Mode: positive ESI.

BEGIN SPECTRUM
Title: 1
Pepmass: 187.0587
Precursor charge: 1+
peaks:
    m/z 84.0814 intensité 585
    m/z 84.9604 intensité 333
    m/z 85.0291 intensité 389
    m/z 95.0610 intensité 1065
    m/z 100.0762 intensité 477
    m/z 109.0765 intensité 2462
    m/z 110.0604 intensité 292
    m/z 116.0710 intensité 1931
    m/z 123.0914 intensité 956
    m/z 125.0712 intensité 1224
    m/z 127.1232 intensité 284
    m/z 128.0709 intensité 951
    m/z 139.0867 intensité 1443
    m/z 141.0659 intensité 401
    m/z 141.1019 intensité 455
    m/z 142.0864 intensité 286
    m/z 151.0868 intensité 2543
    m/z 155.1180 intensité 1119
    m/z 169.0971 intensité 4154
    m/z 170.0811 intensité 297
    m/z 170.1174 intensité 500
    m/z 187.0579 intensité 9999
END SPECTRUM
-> Reads as inorganic or metal-containing ion. This scan alone may not settle the call. It comes off at 0.3 min.

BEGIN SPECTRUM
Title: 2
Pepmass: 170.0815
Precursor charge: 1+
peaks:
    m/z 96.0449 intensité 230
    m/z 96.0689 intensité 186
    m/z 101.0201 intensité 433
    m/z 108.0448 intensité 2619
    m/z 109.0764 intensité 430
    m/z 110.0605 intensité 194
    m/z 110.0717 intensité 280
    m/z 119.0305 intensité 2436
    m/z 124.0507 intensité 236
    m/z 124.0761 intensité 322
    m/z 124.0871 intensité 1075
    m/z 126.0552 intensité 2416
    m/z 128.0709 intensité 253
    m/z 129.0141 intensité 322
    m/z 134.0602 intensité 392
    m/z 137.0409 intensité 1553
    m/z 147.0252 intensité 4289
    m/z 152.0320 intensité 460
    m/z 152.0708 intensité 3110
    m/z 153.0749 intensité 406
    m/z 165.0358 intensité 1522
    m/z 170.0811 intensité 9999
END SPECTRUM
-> Ion formula C8H12NO3+; adduct and structure open. This scan alone may not settle the call. It comes off at 0.3 min.

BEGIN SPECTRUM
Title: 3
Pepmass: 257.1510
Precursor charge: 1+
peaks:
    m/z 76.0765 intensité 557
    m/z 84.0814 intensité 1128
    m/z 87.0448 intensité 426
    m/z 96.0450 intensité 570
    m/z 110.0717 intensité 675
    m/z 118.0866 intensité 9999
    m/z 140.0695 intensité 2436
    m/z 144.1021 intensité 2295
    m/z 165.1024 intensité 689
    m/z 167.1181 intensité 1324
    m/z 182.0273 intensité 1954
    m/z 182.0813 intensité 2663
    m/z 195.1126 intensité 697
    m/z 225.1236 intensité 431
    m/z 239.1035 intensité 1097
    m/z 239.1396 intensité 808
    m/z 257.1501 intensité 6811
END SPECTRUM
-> Low-mass fragments fit 144.1021 C7H14NO2+, 118.0866 C5H12NO2+, 96.0450 C5H6NO+, 84.0814 C5H10N+, 76.0765 C3H10NO+. It comes off at 0.3 min.

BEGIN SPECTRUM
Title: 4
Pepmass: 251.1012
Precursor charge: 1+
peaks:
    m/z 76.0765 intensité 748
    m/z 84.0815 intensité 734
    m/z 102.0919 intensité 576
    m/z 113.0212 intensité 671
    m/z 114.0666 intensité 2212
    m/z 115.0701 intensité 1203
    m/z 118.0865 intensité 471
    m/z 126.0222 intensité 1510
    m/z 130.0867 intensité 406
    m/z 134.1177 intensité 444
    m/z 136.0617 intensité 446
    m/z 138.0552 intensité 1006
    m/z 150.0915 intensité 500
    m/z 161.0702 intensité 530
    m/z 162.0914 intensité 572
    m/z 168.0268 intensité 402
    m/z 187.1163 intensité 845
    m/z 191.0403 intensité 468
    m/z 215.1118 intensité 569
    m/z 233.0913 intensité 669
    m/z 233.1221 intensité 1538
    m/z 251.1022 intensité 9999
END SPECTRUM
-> Mass differences fit H2O to 233.0913. Low-mass fragments fit 150.0915 C9H12NO+, 138.0552 C7H8NO2+, 130.0867 C6H12NO2+, 118.0865 C5H12NO2+, 102.0919 C5H12NO+, 84.0815 C5H10N+, 76.0765 C3H10NO+. It comes off at 0.3 min.

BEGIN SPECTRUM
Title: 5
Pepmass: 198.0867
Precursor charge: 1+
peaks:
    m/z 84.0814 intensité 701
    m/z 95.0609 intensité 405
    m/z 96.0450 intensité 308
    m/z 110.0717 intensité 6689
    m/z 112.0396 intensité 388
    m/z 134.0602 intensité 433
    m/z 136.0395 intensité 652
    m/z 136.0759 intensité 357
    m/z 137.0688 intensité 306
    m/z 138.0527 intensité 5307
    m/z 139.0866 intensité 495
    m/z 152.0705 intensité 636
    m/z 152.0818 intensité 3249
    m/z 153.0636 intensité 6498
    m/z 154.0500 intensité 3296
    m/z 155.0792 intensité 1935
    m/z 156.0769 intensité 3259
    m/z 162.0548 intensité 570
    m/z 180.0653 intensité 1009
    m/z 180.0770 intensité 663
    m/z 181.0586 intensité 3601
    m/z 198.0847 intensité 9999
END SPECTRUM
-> Mass differences fit C2H2O to 156.0769, CH2O2 to 152.0818. Low-mass fragments fit 156.0769 C6H10N3O2+, 152.0818 C7H10N3O+, 112.0396 C5H6NO2+, 95.0609 C5H7N2+, 84.0814 C5H10N+. It comes off at 0.3 min.

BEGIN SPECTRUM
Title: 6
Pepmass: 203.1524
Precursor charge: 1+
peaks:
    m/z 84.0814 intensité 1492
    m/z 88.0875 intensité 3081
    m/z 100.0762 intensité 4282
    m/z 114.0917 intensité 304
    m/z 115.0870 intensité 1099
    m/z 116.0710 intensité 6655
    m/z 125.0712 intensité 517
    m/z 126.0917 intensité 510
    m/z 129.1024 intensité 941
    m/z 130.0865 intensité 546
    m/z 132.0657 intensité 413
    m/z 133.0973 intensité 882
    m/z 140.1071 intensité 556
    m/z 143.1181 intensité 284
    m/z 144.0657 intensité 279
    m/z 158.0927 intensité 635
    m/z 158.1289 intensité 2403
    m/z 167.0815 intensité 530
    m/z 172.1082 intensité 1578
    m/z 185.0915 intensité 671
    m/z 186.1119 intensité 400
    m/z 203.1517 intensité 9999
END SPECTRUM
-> Low-mass fragments fit 158.1289 C7H16N3O+, 158.0927 C6H12N3O2+, 133.0973 C5H13N2O2+, 132.0657 C5H10NO3+, 130.0865 C6H12NO2+, 129.1024 C6H13N2O+, 126.0917 C7H12NO+, 116.0710 C5H10NO2+, 115.0870 C5H11N2O+, 100.0762 C5H10NO+, 88.0875 C3H10N3+, 84.0814 C5H10N+. It comes off at 0.3 min.

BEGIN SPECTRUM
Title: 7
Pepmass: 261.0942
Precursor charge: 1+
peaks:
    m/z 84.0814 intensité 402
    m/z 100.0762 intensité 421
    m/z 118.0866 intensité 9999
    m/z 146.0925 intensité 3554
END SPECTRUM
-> Tentative formulas, best first: C7H13N6O5+, score 0.10. Low-mass fragments fit 146.0925 C5H12N3O2+, 118.0866 C5H12NO2+. It comes off at 0.3 min.

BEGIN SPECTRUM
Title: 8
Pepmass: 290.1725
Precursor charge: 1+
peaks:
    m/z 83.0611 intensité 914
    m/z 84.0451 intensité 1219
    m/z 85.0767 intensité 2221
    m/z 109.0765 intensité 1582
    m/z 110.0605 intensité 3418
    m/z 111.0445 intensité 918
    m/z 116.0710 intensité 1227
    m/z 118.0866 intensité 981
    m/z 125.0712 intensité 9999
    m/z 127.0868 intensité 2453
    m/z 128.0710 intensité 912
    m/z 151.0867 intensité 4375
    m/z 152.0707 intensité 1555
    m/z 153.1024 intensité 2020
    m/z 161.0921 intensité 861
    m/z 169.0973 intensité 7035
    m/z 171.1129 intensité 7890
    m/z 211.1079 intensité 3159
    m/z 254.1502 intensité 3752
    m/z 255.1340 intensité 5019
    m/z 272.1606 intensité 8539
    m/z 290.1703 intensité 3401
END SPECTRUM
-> Tentative formulas, best first: C12H24N3O5+, score 0.56. Top candidate: [M+H]+ of C12H23N3O5. If C12H24N3O5+: main product ions: 272.1606 C12H22N3O4+, 255.1340 C12H19N2O4+, 254.1502 C12H20N3O3+, 211.1079 C10H15N2O3+, 171.1129 C8H15N2O2+, 169.0973 C8H13N2O2+, 161.0921 C6H13N2O3+, 153.1024 C8H13N2O+, 152.0707 C8H10NO2+, 151.0867 C8H11N2O+, 128.0710 C6H10NO2+, 127.0868 C6H11N2O+, 125.0712 C6H9N2O+, 118.0866 C5H12NO2+, 116.0710 C5H10NO2+, 111.0445 C6H7O2+, 110.0605 C6H8NO+, 109.0765 C6H9N2+, 85.0767 C4H9N2+, 84.0451 C4H6NO+, 83.0611 C4H7N2+. It comes off at 0.3 min.

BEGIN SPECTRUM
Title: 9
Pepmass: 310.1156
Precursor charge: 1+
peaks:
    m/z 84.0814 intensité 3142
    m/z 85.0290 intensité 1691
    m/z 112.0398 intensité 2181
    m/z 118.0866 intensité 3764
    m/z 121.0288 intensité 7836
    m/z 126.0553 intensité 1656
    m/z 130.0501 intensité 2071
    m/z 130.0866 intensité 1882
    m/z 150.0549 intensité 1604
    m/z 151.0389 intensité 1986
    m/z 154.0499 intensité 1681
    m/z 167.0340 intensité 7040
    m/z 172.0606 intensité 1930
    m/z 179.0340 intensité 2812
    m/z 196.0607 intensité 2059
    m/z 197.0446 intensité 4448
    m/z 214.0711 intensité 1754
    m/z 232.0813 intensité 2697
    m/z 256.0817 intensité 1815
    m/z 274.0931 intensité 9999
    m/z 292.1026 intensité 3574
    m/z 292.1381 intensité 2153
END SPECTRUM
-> Low-mass fragments fit 130.0866 C6H12NO2+, 130.0501 C5H8NO3+, 126.0553 C6H8NO2+, 118.0866 C5H12NO2+, 112.0398 C5H6NO2+, 85.0290 C4H5O2+, 84.0814 C5H10N+. It comes off at 0.4 min.

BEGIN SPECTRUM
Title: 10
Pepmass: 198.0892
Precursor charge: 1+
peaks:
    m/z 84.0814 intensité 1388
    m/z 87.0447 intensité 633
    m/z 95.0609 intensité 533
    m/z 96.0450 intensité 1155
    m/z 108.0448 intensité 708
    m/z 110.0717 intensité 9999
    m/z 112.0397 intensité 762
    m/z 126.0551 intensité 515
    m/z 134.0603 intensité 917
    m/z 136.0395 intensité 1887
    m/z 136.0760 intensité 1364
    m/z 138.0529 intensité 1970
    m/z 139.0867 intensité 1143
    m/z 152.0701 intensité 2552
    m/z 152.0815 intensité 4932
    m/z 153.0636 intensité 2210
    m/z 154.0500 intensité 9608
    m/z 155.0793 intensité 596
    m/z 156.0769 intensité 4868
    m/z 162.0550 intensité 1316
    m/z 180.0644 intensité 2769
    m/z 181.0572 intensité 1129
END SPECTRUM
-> Ion formula C8H17KNO2+; adduct and structure open. Another ion of the same compound would help confirm this. It comes off at 0.4 min.

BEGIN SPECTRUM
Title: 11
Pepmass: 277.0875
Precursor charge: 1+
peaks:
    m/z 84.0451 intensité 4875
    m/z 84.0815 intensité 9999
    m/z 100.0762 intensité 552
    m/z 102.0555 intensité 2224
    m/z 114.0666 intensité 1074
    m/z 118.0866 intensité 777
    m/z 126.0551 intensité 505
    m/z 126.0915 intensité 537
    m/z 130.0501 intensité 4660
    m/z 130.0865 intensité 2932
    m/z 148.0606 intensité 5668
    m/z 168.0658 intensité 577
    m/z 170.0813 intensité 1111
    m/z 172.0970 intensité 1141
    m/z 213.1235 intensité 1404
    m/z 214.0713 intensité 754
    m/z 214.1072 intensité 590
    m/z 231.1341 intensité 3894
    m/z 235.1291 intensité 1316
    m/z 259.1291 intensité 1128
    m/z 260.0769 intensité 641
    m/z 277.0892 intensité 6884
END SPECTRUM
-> Low-mass fragments fit 130.0865 C6H12NO2+, 130.0501 C5H8NO3+, 118.0866 C5H12NO2+, 102.0555 C4H8NO2+, 100.0762 C5H10NO+, 84.0815 C5H10N+, 84.0451 C4H6NO+. It comes off at 0.4 min.

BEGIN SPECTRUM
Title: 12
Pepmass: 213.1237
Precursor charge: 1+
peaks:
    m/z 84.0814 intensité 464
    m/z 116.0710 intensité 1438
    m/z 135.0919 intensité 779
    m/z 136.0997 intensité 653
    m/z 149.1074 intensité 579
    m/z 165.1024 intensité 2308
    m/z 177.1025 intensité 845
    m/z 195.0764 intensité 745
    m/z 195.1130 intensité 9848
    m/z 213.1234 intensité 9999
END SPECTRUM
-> Ion C10H17N2O3+, likely [M+H]+ of C10H16N2O3; structure open. This scan alone may not settle the call. It comes off at 0.4 min.
Annotated peaks: 213.1234 C10H17N2O3+ (precursor) | 195.1130 C10H15N2O2+ | 177.1025 C10H13N2O+ | 165.1024 C9H13N2O+ | 149.1074 C9H13N2+ | 135.0919 C8H11N2+ | 116.0710 C5H10NO2+ | 84.0814 C5H10N+

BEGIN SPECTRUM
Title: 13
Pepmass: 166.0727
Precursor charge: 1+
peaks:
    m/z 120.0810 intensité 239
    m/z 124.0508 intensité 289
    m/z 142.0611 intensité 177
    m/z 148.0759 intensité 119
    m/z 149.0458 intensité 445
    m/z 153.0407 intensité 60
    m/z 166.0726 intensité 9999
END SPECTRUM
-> Ion C6H8N5O+, likely [M+H]+ of C6H7N5O; structure open. Class: Imidazopyrimidines. This scan alone may not settle the call. It comes off at 0.4 min.
Annotated peaks: 166.0726 C6H8N5O+ (precursor) | 149.0458 C6H5N4O+ | 124.0508 C5H6N3O+
Ranked candidates for C6H7N5O [M+H]+: 26% 7-MeG, Cn1cnc2nc(N)nc(O)c21 | 7% 1-Methylguanine, Cn1c(N)nc2nc[nH]c2c1=O | 3% 9-Methylguanine, Cn1cnc2c(O)nc(N)nc21 | 64% not listed

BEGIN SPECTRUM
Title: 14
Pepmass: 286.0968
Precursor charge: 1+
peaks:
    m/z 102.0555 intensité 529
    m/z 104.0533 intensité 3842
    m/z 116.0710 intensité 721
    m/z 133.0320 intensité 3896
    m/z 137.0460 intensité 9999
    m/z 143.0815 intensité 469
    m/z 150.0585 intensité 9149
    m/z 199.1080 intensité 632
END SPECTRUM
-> Tentative formulas, best first: C10H16N5O3S+, score 0.49. Low-mass fragments fit 137.0460 C5H5N4O+, 116.0710 C5H10NO2+, 102.0555 C4H8NO2+. It comes off at 0.4 min.

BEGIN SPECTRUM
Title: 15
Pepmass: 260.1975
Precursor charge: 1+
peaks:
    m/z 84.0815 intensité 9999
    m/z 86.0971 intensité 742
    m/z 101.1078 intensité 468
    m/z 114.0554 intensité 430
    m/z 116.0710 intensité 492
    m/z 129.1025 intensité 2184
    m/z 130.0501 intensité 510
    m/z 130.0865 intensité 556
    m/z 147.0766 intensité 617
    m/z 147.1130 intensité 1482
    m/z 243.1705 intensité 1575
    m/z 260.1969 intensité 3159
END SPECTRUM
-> Tentatively H-Lys-Leu-OH, CC(C)CC(NC(=O)C(N)CCCCN)C(=O)O or a related isomer (C12H25N3O3, [M+H]+). Class: Carboxylic acids and derivatives. It comes off at 0.4 min.
Annotated peaks: 260.1969 C12H26N3O3+ (precursor) | 243.1705 C12H23N2O3+ | 147.1130 C6H15N2O2+ | 147.0766 C5H11N2O3+ | 130.0865 C6H12NO2+ | 130.0501 C5H8NO3+ | 129.1025 C6H13N2O+ | 116.0710 C5H10NO2+ | 114.0554 C5H8NO2+ | 101.1078 C5H13N2+ | 86.0971 C5H12N+ | 84.0815 C5H10N+
Ranked candidates for C12H25N3O3 [M+H]+: 56% H-Lys-Leu-OH, CC(C)CC(NC(=O)C(N)CCCCN)C(=O)O | 4% Lysyl-Isoleucine, CCC(C)C(NC(=O)C(N)CCCCN)C(=O)O | 40% not listed

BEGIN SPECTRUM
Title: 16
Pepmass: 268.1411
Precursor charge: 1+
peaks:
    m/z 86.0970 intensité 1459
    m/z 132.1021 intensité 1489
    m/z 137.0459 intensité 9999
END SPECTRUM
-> Ion C11H18N5O3+, likely [M+H]+ of C11H17N5O3; structure open. Class: Carboxylic acids and derivatives. It comes off at 0.4 min.
Annotated peaks: 137.0459 C5H5N4O+ | 132.1021 C6H14NO2+ | 86.0970 C5H12N+

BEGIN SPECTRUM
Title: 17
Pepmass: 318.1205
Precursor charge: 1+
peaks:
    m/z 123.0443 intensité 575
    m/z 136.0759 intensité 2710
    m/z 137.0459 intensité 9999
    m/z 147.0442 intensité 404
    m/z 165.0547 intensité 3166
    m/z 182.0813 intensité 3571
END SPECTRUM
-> Low-mass fragments fit 136.0759 C8H10NO+, 123.0443 C7H7O2+. It comes off at 0.4 min.

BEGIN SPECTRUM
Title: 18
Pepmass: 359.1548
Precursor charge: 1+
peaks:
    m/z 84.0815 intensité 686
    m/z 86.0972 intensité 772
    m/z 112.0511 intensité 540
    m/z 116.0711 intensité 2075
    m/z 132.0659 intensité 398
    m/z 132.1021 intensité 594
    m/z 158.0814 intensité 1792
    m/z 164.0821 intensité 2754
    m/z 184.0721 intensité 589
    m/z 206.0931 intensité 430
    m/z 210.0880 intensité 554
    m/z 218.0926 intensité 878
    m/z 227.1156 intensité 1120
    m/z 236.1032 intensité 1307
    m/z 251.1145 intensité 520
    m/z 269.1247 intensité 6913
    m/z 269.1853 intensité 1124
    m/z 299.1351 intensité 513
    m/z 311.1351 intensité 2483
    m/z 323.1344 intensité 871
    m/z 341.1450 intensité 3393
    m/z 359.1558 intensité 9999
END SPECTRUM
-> Ion formula probably C14H23N4O7+. It comes off at 0.5 min.
Annotated peaks: 359.1558 C14H23N4O7+ (precursor) | 341.1450 C14H21N4O6+ | 323.1344 C14H19N4O5+ | 311.1351 C13H19N4O5+ | 299.1351 C12H19N4O5+ | 269.1247 C11H17N4O4+ | 251.1145 C11H15N4O3+ | 236.1032 C11H14N3O3+ | 227.1156 C11H17NO4+• | 218.0926 C11H12N3O2+ | 210.0880 C9H12N3O3+ | 206.0931 C10H12N3O2+ | 184.0721 C7H10N3O3+ | 164.0821 C8H10N3O+ | 158.0814 C7H12NO3+ | 132.1021 C6H14NO2+ | 132.0659 C5H10NO3+ | 116.0711 C5H10NO2+ | 112.0511 C4H6N3O+ | 86.0972 C5H12N+ | 84.0815 C5H10N+
Ranked candidates for C14H22N4O7 [M+H]+: 11% CC(=O)NC(CCCN=C1N=C(CC(O)C(O)CO)C(=O)N1)C(=O)O (in silico) | 89% not listed

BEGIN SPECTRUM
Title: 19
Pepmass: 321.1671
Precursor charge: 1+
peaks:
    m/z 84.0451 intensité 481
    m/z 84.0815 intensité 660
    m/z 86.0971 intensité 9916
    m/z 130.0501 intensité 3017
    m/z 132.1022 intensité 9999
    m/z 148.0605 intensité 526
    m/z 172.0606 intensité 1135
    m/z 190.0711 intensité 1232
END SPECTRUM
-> Ion C13H25N2O7+, likely [M+H]+ of C13H24N2O7; structure open. This scan alone may not settle the call. It comes off at 0.5 min.
Annotated peaks: 190.0711 C7H12NO5+ | 172.0606 C7H10NO4+ | 148.0605 C5H10NO4+ | 132.1022 C6H14NO2+ | 130.0501 C5H8NO3+ | 86.0971 C5H12N+ | 84.0815 C5H10N+ | 84.0451 C4H6NO+

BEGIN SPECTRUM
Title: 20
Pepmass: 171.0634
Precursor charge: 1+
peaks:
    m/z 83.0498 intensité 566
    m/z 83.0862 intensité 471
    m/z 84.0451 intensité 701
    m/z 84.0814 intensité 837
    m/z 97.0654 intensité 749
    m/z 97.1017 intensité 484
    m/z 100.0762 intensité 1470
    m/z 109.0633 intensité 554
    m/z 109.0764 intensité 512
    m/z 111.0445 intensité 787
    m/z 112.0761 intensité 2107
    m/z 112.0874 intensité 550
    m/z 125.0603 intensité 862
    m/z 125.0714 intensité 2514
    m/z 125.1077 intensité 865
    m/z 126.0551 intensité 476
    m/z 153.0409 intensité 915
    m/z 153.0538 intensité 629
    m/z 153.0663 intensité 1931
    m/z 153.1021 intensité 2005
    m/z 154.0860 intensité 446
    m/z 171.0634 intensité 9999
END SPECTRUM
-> Mass differences fit H2O to 153.0538. Low-mass fragments fit 126.0551 C6H8NO2+, 125.0714 C6H9N2O+. It comes off at 0.5 min.

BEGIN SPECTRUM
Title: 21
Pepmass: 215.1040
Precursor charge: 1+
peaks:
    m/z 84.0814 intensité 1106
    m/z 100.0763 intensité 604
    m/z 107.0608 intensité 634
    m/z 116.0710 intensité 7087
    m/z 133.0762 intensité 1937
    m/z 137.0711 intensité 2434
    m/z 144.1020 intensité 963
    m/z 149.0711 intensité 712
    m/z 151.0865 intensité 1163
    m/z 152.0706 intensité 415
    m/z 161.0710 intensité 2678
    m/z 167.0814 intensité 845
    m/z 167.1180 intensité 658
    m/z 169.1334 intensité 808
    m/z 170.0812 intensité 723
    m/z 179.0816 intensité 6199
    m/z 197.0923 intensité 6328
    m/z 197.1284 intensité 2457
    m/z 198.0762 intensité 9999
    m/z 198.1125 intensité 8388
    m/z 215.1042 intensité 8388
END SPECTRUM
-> Ion C9H15N2O4+, likely [M+H]+ of C9H14N2O4; structure open. It comes off at 0.5 min.
Annotated peaks: 215.1042 C9H15N2O4+ (precursor) | 198.0762 C9H12NO4+ | 197.0923 C9H13N2O3+ | 179.0816 C9H11N2O2+ | 170.0812 C8H12NO3+ | 167.0814 C8H11N2O2+ | 161.0710 C9H9N2O+ | 152.0706 C8H10NO2+ | 151.0865 C8H11N2O+ | 149.0711 C8H9N2O+ | 144.1020 C7H14NO2+ | 137.0711 C7H9N2O+ | 133.0762 C8H9N2+ | 116.0710 C5H10NO2+ | 107.0608 C6H7N2+ | 100.0763 C5H10NO+ | 84.0814 C5H10N+
Ranked candidates for C9H14N2O4 [M+H]+: 14% NC(=O)CCC(=O)N1CCCC1C(=O)O (in silico) | 4% 4-oxo-4-[(2-oxopiperidin-3-yl)amino]butanoic acid, O=C(O)CCC(=O)NC1CCCNC1=O | 82% not listed

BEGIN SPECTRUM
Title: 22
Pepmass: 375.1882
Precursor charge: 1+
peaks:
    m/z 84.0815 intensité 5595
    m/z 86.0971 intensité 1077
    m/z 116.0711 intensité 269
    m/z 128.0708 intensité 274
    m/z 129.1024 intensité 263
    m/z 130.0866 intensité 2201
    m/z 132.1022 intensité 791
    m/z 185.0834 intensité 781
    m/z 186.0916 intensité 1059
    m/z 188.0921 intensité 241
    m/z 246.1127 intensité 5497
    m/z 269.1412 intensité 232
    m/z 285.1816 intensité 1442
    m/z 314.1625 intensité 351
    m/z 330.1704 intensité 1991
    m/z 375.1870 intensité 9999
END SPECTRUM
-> Ion C15H27N4O7+, likely [M+H]+ of C15H26N4O7; structure open. This scan alone may not settle the call. It comes off at 0.5 min.
Annotated peaks: 375.1870 C15H27N4O7+ (precursor) | 285.1816 C14H25N2O4+ | 246.1127 C14H16NO3+ | 188.0921 C8H14NO4+ | 186.0916 C12H12NO+ | 185.0834 C10H9N4+ | 132.1022 C6H14NO2+ | 130.0866 C6H12NO2+ | 129.1024 C6H13N2O+ | 128.0708 C6H10NO2+ | 116.0711 C5H10NO2+ | 86.0971 C5H12N+ | 84.0815 C5H10N+

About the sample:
Organism or sample type: Mus musculus
Mass spectrometer: Q Exactive
Preparation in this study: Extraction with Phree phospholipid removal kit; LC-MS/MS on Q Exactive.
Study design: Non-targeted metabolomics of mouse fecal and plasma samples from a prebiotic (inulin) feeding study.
Material: feces
Treatment: inulin prebiotic
Extract: Phree phospholipid removal kit
Project: Plasma and Fecal Samples
Accession: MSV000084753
